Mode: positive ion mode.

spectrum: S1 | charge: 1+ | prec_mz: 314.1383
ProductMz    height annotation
   91.055         2
  184.112         7 C13H14N+
  212.107        14 C14H14NO+
  213.111         2
  240.102         2
  268.096       100 C16H14NO3+ (C2H6O lost)
  269.100        17
  286.107        10 C16H16NO4+ (C2H4 lost)
  287.110         2
  312.327         2
  314.137         2 precursor
Result: Likely Coumarin 314, CCOC(=O)c1cc2cc3c4c(c2oc1=O)CCCN4CCC3 (C18H19NO4, [M+H]+). Likely class: Coumarins and derivatives. Confidence 0.89. RT = 214 s.
Chance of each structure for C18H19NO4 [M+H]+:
- Coumarin 314, CCOC(=O)c1cc2cc3c4c(c2oc1=O)CCCN4CCC3: 0.89
- not listed: 0.11

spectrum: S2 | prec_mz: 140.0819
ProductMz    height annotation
   56.050         6 C3H6N+ (C3H4N2O lost)
   57.045        13 C2H5N2+ (C4H5NO lost)
   57.935        21
   58.029        24 C2H4NO+ (C4H6N2 lost)
   59.061         6 C2H7N2+ (C4H3NO lost)
   70.066         6 C4H8N+ (C2H2N2O lost)
   71.061         3
   74.097         7
   95.061        10 C5H7N2+ (CH3NO lost)
   97.076         7 C5H9N2+ (HNCO lost)
   98.072       100 C4H8N3+ (C2H2O lost)
   98.962        12
   99.056        30 C4H7N2O+ (C2H3N lost)
  116.972        81
  118.967        22
  122.071        42 C6H8N3+ (H2O lost)
  138.103        13
  140.082        57 precursor
Result: C6H10N3O+; most likely C6H9N3O as [M+H]+. No structure assigned. Confidence 0.85. RT = 215 s

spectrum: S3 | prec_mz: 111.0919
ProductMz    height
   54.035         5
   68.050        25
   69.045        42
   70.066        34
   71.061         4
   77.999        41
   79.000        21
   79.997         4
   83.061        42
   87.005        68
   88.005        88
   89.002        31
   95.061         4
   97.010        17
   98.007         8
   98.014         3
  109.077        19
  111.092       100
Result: The ion is C6H11N2+. A better scan would help confirm this. RT = 215 s

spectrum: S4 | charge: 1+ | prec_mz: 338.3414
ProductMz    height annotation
   55.055        31   C4H7+
   57.071        42   C4H9+
   67.055        16   C5H7+
   69.070        58   C5H9+
   71.086        23  C5H11+
   81.070        28   C6H9+
   83.086        44  C6H11+
   95.086        28  C7H11+
   97.102        38  C7H13+
  100.076        13 C5H10NO+
  107.086        12  C8H11+
  109.102        13  C8H13+
  111.117        13  C8H15+
  121.101        14  C9H13+
  135.117        13 C10H15+
  303.303        19
  321.314        27
  338.341       100 precursor
Result: Tentatively the lipid FA 22:1 amide (C22H43NO, [M+H]+). Confidence 0.58. RT = 216 s

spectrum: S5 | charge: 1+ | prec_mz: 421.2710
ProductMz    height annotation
   55.055         8   C4H7+
   57.071        37   C4H9+
   67.055         7   C5H7+
   69.070         8   C5H9+
   71.086        19  C5H11+
   81.070        16   C6H9+
   83.086        11  C6H11+
   85.102        14  C6H13+
   89.060         8
   95.086        18  C7H11+
   97.102        10  C7H13+
   98.984        50  H4O4P+
  109.101        12  C8H13+
  111.117         6  C8H15+
  123.117         3
  151.097         3
  155.010       100 C3H8O5P+
  267.268         7 C18H35O+
Result: Ion formula probably C21H42O6P+. Confidence 0.74. RT = 216 s.
Chance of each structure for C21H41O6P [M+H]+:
- CPA(18:0/0:0), CCCCCCCCCCCCCCCCCC(=O)OCC1COP(=O)(O)O1: 0.41
- not listed: 0.59

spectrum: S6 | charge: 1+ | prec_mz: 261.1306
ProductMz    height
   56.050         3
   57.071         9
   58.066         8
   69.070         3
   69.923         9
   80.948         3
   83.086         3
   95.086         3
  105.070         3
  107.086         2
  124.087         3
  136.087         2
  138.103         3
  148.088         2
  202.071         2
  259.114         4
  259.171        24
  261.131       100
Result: The ion is C10H22NaO6+. Another ion of the same compound would help confirm this. RT = 217 s

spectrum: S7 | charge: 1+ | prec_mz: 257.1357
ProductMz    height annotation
   57.071        27   C4H9+
   58.066        10
   67.055         9   C5H7+
   69.070        12   C5H9+
   70.066         5
   71.086         8  C5H11+
   72.081         9
   81.070        12   C6H9+
   83.086        11  C6H11+
   88.076        17
   89.060        13 C4H9O2+
   95.086        12  C7H11+
  109.101        11  C8H13+
  174.078         5
  195.138        10
  239.158        56
  240.159         9
  257.135       100 precursor
Result: Ion formula probably C11H22NaO5+. A better scan would help confirm this. Confidence 0.76. RT = 217 s

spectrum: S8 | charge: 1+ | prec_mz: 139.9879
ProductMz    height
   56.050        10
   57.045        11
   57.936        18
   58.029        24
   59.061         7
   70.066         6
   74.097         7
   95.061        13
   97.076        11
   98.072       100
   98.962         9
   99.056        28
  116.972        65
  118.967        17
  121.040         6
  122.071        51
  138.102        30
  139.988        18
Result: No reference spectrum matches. No confident formula. RT = 217 s

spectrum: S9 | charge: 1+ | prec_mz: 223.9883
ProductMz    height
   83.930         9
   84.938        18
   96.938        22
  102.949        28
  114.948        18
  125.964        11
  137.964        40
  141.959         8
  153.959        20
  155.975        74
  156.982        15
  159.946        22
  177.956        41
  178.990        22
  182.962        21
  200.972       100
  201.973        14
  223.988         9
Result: Reads as inorganic or metal-containing ion. Confidence 0.80. RT = 217 s

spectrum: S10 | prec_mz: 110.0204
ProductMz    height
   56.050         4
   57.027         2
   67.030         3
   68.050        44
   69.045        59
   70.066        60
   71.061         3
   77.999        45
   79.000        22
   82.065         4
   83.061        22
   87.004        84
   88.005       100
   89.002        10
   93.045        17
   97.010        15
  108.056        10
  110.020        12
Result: Reads as magnesium adduct ion (MgC2H4N3O+). A better scan would help confirm this. Confidence 0.89. RT = 218 s

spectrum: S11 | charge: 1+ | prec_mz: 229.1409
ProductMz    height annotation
   55.055         4   C4H7+
   67.055         6   C5H7+
   69.071         4   C5H9+
   81.070         6   C6H9+
   82.066         3
   83.086         4  C6H11+
   95.086        10  C7H11+
  107.061         5
  109.101         7  C8H13+
  116.952         3
  118.968         3
  124.087        10
  148.087        12
  149.082         3 C6H13O4+ (C4H9Na lost)
  175.148         4
  189.113         3
  193.159         3
  229.141       100 precursor
Result: C10H22NaO4+; most likely C10H22O4 as [M+Na]+. No structure assigned. Likely class: Organooxygen compounds. Another ion of the same compound would help confirm this. Confidence 0.86. RT = 219 s

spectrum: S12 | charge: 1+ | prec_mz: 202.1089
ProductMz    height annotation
   81.070        11   C6H9+
   93.045        18 C5H5N2+
   95.061        10 C5H7N2+
  120.056        31 C6H6N3+ (C4H6N2 lost)
  122.072        20 C6H8N3+ (C4H4N2 lost)
  126.055        12
  134.071        21 C7H8N3+ (C3H4N2 lost)
  135.066        11 C6H7N4+ (C4H5N lost)
  136.087        13 C7H10N3+ (C3H2N2 lost)
  160.087        11 C9H10N3+ (CH2N2 lost)
  161.082       100 C8H9N4+ (C2H3N lost)
  162.089        16
  162.907        21
  163.098        14 C8H11N4+ (C2HN lost)
  175.098        16 C9H11N4+ (HCN lost)
  179.093        15
  200.201        20
  202.109        81 precursor
Result: The ion is C10H12N5+. A better scan would help confirm this. Confidence 0.98. RT = 220 s

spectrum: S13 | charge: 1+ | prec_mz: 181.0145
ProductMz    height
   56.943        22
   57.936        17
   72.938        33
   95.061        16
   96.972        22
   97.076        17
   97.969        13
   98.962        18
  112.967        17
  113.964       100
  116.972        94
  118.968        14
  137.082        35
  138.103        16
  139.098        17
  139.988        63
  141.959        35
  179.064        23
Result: Reads as inorganic or metal-containing ion. A better scan would help confirm this. Confidence 0.78. RT = 220 s

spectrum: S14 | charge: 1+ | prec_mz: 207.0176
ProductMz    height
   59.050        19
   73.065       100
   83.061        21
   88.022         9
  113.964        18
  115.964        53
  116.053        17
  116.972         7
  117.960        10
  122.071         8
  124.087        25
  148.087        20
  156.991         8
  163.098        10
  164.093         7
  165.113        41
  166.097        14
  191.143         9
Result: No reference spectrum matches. No confident formula. RT = 220 s

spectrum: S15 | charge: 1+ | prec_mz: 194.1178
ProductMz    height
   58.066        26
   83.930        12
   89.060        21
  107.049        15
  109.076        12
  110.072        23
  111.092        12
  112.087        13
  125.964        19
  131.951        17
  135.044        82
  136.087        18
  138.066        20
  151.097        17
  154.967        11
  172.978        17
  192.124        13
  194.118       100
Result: Ion formula probably C11H16NO2+. RT = 220 s

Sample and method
Source: Mus musculus
Acquired on: Q Exactive
Preparation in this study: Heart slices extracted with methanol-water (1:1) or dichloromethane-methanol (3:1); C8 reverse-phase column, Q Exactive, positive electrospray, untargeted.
Run details: run type: standard; method: C8 column, positive mode, Q Exactive
Data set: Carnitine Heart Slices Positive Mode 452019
